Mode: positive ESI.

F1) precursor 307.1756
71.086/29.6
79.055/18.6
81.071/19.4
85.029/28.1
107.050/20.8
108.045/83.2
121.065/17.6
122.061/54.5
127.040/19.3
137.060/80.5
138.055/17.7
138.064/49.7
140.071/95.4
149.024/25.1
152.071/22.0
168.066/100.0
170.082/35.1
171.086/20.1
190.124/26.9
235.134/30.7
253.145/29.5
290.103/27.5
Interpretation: Mass differences fit 3 H2O to 253.145. Small ions: 170.082 C8H12NO3+, 168.066 C8H10NO3+, 140.071 C7H10NO2+, 122.061 C7H8NO+, 108.045 C6H6NO+, 107.050 C7H7O+, 85.029 C4H5O2+, 81.071 C6H9+, 79.055 C6H7+, 71.086 C5H11+. Observed at 5.8 min.

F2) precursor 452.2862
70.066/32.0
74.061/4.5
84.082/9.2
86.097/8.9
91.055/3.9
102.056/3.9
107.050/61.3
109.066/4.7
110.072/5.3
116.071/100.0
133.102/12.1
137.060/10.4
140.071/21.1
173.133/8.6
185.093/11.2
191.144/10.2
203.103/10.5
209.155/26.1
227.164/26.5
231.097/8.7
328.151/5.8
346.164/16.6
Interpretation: Small ions: 173.133 C13H17+, 140.071 C7H10NO2+, 133.102 C10H13+, 116.071 C5H10NO2+, 110.072 C5H8N3+, 107.050 C7H7O+, 86.097 C5H12N+, 84.082 C5H10N+. Observed at 5.8 min.

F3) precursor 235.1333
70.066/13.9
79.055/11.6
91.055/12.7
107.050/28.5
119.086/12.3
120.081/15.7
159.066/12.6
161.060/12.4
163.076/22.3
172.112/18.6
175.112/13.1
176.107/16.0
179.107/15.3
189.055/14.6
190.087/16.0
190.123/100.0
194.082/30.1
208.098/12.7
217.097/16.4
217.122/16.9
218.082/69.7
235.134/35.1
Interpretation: Mass differences fit H2O to 217.122, C2H4O2 to 175.112. Small ions: 119.086 C9H11+, 107.050 C7H7O+, 91.055 C7H7+, 79.055 C6H7+, 70.066 C4H8N+. Observed at 5.8 min.

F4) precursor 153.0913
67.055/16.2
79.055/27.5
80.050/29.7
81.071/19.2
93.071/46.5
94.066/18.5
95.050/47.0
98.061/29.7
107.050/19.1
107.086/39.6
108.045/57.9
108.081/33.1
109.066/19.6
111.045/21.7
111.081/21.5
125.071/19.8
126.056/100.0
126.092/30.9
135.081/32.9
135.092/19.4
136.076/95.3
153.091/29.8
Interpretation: Mass differences fit H2O to 135.081, C3H6 to 111.045, CH2O2 to 107.086, C2H4O2 to 93.071. Small ions: 135.081 C9H11O+, 125.071 C6H9N2O+, 111.081 C7H11O+, 111.045 C6H7O2+, 109.066 C7H9O+, 108.081 C7H10N+, 108.045 C6H6NO+, 107.086 C8H11+, 107.050 C7H7O+, 98.061 C5H8NO+, 95.050 C6H7O+, 94.066 C6H8N+, 93.071 C7H9+, 81.071 C6H9+, 80.050 C5H6N+, 79.055 C6H7+. Observed at 5.8 min.

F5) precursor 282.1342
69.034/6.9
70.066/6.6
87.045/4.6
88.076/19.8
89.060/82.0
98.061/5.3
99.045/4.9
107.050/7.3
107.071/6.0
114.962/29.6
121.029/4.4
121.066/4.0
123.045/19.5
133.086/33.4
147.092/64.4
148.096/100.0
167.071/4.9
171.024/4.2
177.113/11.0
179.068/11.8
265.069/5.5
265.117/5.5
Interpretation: Best ion formula, uncertain: C14H20NO5+. This spectrum alone may not be enough to confirm it. Observed at 5.8 min.

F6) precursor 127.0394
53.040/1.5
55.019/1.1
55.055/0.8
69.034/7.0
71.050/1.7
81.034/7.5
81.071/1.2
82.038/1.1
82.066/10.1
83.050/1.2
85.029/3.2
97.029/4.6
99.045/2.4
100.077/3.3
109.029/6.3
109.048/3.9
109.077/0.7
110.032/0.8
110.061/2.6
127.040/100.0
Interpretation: Composition C6H7O3+; not identified further. May be an in-source fragment. Estimated probability 0.98. Observed at 5.9 min.
Peak assignments: m/z 53.040 C4H5+ (C2H2O3 lost) | m/z 55.019 C3H3O+ (C3H4O2 lost) | m/z 55.055 C4H7+ (C2O3 lost) | m/z 69.034 C4H5O+ (C2H2O2 lost) | m/z 71.050 C4H7O+ (C2O2 lost) | m/z 81.034 C5H5O+ (CH2O2 lost) | m/z 83.050 C5H7O+ (CO2 lost) | m/z 85.029 C4H5O2+ (C2H2O lost) | m/z 97.029 C5H5O2+ (CH2O lost) | m/z 99.045 C5H7O2+ (CO lost) | m/z 109.029 C6H5O2+ (H2O lost) | m/z 127.040 precursor

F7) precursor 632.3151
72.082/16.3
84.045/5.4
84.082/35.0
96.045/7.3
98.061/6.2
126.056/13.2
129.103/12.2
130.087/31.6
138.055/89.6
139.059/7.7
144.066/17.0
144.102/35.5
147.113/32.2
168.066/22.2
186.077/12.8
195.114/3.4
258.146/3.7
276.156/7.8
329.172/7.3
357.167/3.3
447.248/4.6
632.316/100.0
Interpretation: Ion C27H46N5O12+, likely [M+H]+ of C27H45N5O12; structure open. Class: Carboxylic acids and derivatives. Estimated probability 0.77. Observed at 5.9 min.
Peak assignments: m/z 72.082 C4H10N+ | m/z 84.045 C4H6NO+ | m/z 84.082 C5H10N+ | m/z 96.045 C5H6NO+ | m/z 98.061 C5H8NO+ | m/z 126.056 C6H8NO2+ | m/z 129.103 C6H13N2O+ | m/z 130.087 C6H12NO2+ | m/z 138.055 C7H8NO2+ | m/z 144.066 C6H10NO3+ | m/z 144.102 C7H14NO2+ | m/z 147.113 C6H15N2O2+ | m/z 168.066 C8H10NO3+ | m/z 186.077 C8H12NO4+ | m/z 258.146 C11H20N3O4+ | m/z 276.156 C11H22N3O5+ | m/z 329.172 C15H25N2O6+ | m/z 447.248 C19H35N4O8+ (C8H11NO4 lost) | m/z 632.316 precursor

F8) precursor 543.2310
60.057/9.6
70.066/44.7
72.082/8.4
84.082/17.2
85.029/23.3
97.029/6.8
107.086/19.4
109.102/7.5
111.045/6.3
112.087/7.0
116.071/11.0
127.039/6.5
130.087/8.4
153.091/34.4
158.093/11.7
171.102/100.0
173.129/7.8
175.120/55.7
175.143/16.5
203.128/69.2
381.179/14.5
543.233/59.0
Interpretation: Mass differences fit C6H10O5 to 381.179. Small ions: 173.129 C8H17N2O2+, 171.102 C9H15O3+, 158.093 C6H12N3O2+, 130.087 C6H12NO2+, 127.039 C6H7O3+, 116.071 C5H10NO2+, 112.087 C5H10N3+, 111.045 C6H7O2+, 109.102 C8H13+, 107.086 C8H11+, 97.029 C5H5O2+, 85.029 C4H5O2+, 84.082 C5H10N+. Often a marker: 84.082 (lysine or pipecolate immonium); isomers are possible. Observed at 5.9 min.

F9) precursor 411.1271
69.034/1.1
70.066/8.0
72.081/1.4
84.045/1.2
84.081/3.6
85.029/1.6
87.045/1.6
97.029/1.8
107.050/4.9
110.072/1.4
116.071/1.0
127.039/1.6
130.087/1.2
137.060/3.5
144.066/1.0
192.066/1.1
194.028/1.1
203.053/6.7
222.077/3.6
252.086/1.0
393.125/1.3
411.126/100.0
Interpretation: Small ions: 144.066 C6H10NO3+, 130.087 C6H12NO2+, 127.039 C6H7O3+, 116.071 C5H10NO2+, 107.050 C7H7O+, 97.029 C5H5O2+, 87.045 C4H7O2+, 85.029 C4H5O2+, 84.081 C5H10N+, 84.045 C4H6NO+, 72.081 C4H10N+, 69.034 C4H5O+. Often a marker: 84.081 (lysine or pipecolate immonium); isomers are possible. Observed at 5.9 min.

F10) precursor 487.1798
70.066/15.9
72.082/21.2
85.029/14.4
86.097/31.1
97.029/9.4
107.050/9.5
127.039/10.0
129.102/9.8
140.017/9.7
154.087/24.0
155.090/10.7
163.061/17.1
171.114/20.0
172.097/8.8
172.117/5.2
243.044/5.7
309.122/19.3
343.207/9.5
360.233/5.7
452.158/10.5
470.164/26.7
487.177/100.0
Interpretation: Small ions: 171.114 C8H15N2O2+, 163.061 C6H11O5+, 154.087 C8H12NO2+, 129.102 C6H13N2O+, 127.039 C6H7O3+, 107.050 C7H7O+, 97.029 C5H5O2+, 86.097 C5H12N+, 85.029 C4H5O2+, 70.066 C4H8N+. Often a marker: 163.061 (hexose oxonium), 86.097 (leucine or isoleucine immonium), 70.066 (proline immonium); isomers are possible. Observed at 5.9 min.

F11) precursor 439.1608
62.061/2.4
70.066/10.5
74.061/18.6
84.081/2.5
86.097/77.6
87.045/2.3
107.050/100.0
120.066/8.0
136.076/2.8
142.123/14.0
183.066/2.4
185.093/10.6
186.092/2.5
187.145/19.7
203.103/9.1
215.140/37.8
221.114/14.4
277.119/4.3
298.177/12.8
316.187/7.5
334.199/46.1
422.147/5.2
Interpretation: Small ions: 142.123 C8H16NO+, 120.066 C4H10NO3+, 107.050 C7H7O+, 86.097 C5H12N+, 74.061 C3H8NO+, 70.066 C4H8N+. Often a marker: 86.097 (leucine or isoleucine immonium); isomers are possible. Observed at 5.9 min.

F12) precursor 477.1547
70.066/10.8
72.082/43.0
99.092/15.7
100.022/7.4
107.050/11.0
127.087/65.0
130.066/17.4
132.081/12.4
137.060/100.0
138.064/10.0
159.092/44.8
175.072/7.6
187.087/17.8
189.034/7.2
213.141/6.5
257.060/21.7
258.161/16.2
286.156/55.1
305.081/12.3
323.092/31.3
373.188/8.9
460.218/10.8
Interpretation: Formula candidates: C22H26ClN4O6+ (score 0.09, explains 90%). Small ions: 159.092 C10H11N2+, 132.081 C9H10N+, 130.066 C9H8N+, 127.087 C6H11N2O+, 107.050 C7H7O+, 99.092 C5H11N2+, 72.082 C4H10N+. Often a marker: 159.092 (tryptophan immonium), 130.066 (indole methylene); isomers are possible. Observed at 5.9 min.

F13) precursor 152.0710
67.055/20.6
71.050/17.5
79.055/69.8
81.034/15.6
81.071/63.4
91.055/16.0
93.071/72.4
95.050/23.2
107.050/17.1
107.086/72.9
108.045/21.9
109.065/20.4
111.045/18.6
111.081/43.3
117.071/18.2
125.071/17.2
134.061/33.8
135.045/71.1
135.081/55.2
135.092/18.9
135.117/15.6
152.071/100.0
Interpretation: Composition C8H10NO2+; not identified further. Estimated probability 0.98. Observed at 5.9 min.
Peak assignments: m/z 67.055 C5H7+ (C3H3NO2 lost) | m/z 71.050 C4H7O+ (C4H3NO lost) | m/z 79.055 C6H7+ (C2H3NO2 lost) | m/z 81.034 C5H5O+ (C3H5NO lost) | m/z 81.071 C6H9+ (C2HNO2 lost) | m/z 91.055 C7H7+ (CH3NO2 lost) | m/z 93.071 C7H9+ (CHNO2 lost) | m/z 95.050 C6H7O+ (C2H3NO lost) | m/z 107.050 C7H7O+ (CH3NO lost) | m/z 108.045 C6H6NO+ (C2H4O lost) | m/z 109.065 C7H9O+ (HNCO lost) | m/z 111.045 C6H7O2+ (C2H3N lost) | m/z 134.061 C8H8NO+ (H2O lost) | m/z 135.045 C8H7O2+ (NH3 lost) | m/z 152.071 precursor

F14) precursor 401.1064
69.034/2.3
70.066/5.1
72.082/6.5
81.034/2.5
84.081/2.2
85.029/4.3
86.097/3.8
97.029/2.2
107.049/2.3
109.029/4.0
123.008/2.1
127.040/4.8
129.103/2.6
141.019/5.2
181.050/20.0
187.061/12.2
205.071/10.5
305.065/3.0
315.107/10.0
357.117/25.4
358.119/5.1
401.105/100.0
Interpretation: Mass differences fit CO2 to 357.117, C3H2O3 to 315.107. Small ions: 141.019 C6H5O4+, 129.103 C6H13N2O+, 127.040 C6H7O3+, 109.029 C6H5O2+, 107.049 C7H7O+, 97.029 C5H5O2+, 86.097 C5H12N+, 85.029 C4H5O2+, 84.081 C5H10N+, 81.034 C5H5O+, 72.082 C4H10N+, 69.034 C4H5O+. Observed at 5.9 min.

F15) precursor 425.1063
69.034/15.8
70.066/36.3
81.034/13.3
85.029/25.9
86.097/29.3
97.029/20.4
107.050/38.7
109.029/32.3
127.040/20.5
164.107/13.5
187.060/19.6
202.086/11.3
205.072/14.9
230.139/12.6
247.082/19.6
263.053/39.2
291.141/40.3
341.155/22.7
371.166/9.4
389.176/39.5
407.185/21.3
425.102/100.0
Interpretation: Mass differences fit C6H10O5 to 263.053. Small ions: 127.040 C6H7O3+, 109.029 C6H5O2+, 107.050 C7H7O+, 97.029 C5H5O2+, 86.097 C5H12N+, 85.029 C4H5O2+, 81.034 C5H5O+, 69.034 C4H5O+. Often a marker: 86.097 (leucine or isoleucine immonium); isomers are possible. Observed at 5.9 min.

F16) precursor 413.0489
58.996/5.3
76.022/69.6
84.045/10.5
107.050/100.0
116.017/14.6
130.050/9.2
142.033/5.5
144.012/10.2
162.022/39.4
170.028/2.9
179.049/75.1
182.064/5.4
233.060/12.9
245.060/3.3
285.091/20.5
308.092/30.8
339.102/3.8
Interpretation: Small ions: 130.050 C5H8NO3+, 107.050 C7H7O+, 84.045 C4H6NO+. Observed at 5.9 min.

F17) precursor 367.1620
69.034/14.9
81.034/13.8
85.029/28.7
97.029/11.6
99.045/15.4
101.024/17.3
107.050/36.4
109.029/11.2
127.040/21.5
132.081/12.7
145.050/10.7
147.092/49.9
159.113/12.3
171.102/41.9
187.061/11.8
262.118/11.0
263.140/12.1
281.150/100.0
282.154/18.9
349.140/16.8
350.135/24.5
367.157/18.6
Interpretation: Ion C16H23N4O6+, likely [M+H]+ of C16H22N4O6; structure open. This scan alone may not settle the call. Estimated probability 0.83. Observed at 5.9 min.
Peak assignments: m/z 69.034 C4H5O+ | m/z 81.034 C5H5O+ | m/z 85.029 C4H5O2+ | m/z 97.029 C5H5O2+ | m/z 99.045 C5H7O2+ | m/z 101.024 C4H5O3+ | m/z 107.050 C7H7O+ | m/z 109.029 C6H5O2+ | m/z 127.040 C6H7O3+ | m/z 132.081 C9H10N+ | m/z 145.050 C6H9O4+ | m/z 147.092 C9H11N2+ | m/z 159.113 C7H15N2O2+ | m/z 171.102 C9H15O3+ (C7H8N4O3 lost) | m/z 187.061 C8H11O5+ (C8H12N4O lost) | m/z 263.140 C14H19N2O3+ (C2H4N2O3 lost) | m/z 281.150 C14H21N2O4+ (C2H2N2O2 lost)

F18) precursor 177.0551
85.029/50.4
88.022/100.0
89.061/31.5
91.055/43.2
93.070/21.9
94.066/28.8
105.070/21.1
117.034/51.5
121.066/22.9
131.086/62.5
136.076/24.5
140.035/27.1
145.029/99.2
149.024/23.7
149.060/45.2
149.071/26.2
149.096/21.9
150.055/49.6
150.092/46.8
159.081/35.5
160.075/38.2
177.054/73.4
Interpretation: Composition C10H9O3+; not identified further. Observed at 5.9 min.

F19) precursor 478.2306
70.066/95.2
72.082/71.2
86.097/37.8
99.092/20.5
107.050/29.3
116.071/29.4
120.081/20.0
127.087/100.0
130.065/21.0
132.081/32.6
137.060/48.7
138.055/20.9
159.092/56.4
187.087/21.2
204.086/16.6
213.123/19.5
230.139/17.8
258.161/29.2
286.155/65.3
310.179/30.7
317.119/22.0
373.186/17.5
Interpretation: Formula candidates: C22H32N5O7+ (score 0.18, explains 78%). Small ions: 159.092 C10H11N2+, 132.081 C9H10N+, 127.087 C6H11N2O+, 120.081 C8H10N+, 116.071 C5H10NO2+, 107.050 C7H7O+, 99.092 C5H11N2+, 86.097 C5H12N+, 72.082 C4H10N+. Often a marker: 159.092 (tryptophan immonium), 120.081 (phenylalanine immonium), 86.097 (leucine or isoleucine immonium); isomers are possible. Observed at 5.9 min.

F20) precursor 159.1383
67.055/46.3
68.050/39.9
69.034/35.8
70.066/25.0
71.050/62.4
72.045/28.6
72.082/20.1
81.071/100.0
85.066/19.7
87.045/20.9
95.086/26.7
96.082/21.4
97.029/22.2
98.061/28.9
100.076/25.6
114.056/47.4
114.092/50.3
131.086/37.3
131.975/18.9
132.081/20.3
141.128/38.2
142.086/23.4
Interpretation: Mass differences fit H2O to 141.128. Small ions: 141.128 C9H17O+, 114.092 C6H12NO+, 100.076 C5H10NO+, 87.045 C4H7O2+, 85.066 C5H9O+, 71.050 C4H7O+. Observed at 5.9 min.

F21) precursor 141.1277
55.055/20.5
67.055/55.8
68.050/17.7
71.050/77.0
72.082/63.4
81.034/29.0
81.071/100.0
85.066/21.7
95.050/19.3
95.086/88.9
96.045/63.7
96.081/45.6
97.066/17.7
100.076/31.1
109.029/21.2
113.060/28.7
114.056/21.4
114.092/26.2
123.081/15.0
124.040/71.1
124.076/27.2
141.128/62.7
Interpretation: Ion C9H17O+, likely [M+H]+ of C9H16O; structure open. Observed at 5.9 min.

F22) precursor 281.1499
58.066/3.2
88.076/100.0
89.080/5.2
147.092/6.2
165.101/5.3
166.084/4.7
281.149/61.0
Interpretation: Formula candidates: C14H21N2O4+ (score 0.80, explains 70%). Top candidate: [M+H]+ of C14H20N2O4. Under C14H21N2O4+: assigned ions: 147.092 C9H11N2+, 88.076 C4H10NO+. Observed at 6.0 min.

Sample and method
Organism or sample type: Cyrtopodium glutiniferum
Instrument: Q Exactive Plus
Preparation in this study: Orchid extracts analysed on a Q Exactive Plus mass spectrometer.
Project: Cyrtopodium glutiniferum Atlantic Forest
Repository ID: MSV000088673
